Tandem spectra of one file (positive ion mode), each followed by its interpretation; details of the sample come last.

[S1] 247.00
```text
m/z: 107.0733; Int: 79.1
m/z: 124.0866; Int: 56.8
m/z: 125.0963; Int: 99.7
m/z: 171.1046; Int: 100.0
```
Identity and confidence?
Likely inorganic or metal-containing ion. This scan alone may not settle the call. (p = 0.78). Elutes at 873 s.

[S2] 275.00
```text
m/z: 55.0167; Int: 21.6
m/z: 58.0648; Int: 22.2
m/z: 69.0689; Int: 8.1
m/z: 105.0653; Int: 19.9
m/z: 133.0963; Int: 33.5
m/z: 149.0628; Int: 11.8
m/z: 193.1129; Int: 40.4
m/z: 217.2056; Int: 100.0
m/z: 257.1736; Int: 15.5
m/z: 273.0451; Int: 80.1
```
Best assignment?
Likely inorganic or metal-containing ion. This scan alone may not settle the call. (p = 0.78). Elutes at 873 s.

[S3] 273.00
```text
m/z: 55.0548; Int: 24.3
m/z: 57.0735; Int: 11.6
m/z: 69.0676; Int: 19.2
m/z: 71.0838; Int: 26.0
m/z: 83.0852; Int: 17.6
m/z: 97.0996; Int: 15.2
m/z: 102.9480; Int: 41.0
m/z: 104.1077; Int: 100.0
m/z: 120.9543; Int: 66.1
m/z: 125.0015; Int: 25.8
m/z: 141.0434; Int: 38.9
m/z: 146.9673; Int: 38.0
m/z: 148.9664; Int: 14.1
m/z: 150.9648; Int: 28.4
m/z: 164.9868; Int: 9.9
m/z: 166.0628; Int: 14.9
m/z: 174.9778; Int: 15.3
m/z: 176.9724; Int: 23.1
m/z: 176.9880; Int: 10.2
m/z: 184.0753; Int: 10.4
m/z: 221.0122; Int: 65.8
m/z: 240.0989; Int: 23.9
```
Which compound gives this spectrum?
Likely inorganic or metal-containing ion. This scan alone may not settle the call. (p = 0.78). Elutes at 873 s.

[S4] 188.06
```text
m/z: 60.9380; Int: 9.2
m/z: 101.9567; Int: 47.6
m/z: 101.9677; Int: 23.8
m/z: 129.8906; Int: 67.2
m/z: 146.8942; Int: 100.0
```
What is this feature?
Likely inorganic or metal-containing ion. This scan alone may not settle the call. (p = 0.78). Elutes at 873 s.

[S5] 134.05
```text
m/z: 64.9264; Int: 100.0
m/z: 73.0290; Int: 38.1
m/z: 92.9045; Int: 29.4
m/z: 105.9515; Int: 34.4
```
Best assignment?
Likely inorganic or metal-containing ion. (p = 0.80). Elutes at 874 s.

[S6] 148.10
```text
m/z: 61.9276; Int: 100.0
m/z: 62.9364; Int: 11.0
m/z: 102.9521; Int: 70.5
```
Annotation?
Likely inorganic or metal-containing ion. This scan alone may not settle the call. (p = 0.78). Elutes at 874 s.

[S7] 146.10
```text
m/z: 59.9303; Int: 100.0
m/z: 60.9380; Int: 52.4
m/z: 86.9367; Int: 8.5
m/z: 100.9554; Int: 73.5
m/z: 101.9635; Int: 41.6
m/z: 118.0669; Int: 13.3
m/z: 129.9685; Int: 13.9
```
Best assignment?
Likely inorganic or metal-containing ion. (p = 0.80). Elutes at 874 s.

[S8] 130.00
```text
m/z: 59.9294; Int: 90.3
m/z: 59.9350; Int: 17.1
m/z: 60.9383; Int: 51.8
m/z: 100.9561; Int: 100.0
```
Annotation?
Likely inorganic or metal-containing ion. This scan alone may not settle the call. (p = 0.78). Elutes at 875 s.

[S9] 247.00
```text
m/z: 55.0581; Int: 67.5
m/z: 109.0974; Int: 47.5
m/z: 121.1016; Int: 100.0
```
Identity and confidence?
Likely inorganic or metal-containing ion. This scan alone may not settle the call. (p = 0.78). Elutes at 875 s.

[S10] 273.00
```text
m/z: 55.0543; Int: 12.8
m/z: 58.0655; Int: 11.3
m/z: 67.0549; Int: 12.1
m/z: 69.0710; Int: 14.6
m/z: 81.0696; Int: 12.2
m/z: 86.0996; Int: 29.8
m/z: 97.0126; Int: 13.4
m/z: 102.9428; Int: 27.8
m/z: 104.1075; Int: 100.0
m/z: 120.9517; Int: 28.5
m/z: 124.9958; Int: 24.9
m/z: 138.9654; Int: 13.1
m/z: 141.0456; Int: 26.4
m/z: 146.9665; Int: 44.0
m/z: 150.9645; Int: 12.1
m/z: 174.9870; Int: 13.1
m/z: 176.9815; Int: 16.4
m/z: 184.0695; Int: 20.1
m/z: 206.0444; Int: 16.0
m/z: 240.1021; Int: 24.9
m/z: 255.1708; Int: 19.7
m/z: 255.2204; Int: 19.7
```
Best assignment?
Likely inorganic or metal-containing ion. This scan alone may not settle the call. (p = 0.78). Elutes at 875 s.

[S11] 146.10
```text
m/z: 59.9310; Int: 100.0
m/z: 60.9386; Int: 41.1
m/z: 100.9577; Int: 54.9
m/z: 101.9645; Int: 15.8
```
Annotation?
Likely inorganic or metal-containing ion. (p = 0.80). Elutes at 877 s.

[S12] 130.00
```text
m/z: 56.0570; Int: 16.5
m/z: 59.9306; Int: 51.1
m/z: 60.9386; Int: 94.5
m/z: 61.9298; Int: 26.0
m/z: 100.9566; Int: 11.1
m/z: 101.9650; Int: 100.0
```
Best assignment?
Likely inorganic or metal-containing ion. (p = 0.80). Elutes at 877 s.

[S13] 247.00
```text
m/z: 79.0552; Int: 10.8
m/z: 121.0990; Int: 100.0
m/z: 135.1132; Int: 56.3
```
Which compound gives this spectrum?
Likely inorganic or metal-containing ion. This scan alone may not settle the call. (p = 0.78). Elutes at 878 s.

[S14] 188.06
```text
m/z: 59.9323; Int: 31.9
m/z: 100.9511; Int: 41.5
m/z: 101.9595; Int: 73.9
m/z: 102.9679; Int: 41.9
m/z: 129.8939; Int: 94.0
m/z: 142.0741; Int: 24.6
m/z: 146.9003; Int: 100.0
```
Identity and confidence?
Likely inorganic or metal-containing ion. (p = 0.80). Elutes at 878 s.

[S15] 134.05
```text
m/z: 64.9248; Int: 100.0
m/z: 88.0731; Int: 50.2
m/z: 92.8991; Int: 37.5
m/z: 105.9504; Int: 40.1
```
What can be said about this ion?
Likely inorganic or metal-containing ion. This scan alone may not settle the call. (p = 0.78). Elutes at 879 s.

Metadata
Species: Mus musculus
Instrument: ABI Sciex 5600 TripleTOF
Preparation in this study: Serum extracted with 4 volumes cold methanol with deuterated internal standards, dried, redissolved in 10% acetonitrile; reversed-phase UPLC BEH C18, ABI Sciex 5600 TripleTOF.
Treatment: none (chow diet)
Material: serum
Genotype: Ahr heterozygous (Ahr+/-)
Sample: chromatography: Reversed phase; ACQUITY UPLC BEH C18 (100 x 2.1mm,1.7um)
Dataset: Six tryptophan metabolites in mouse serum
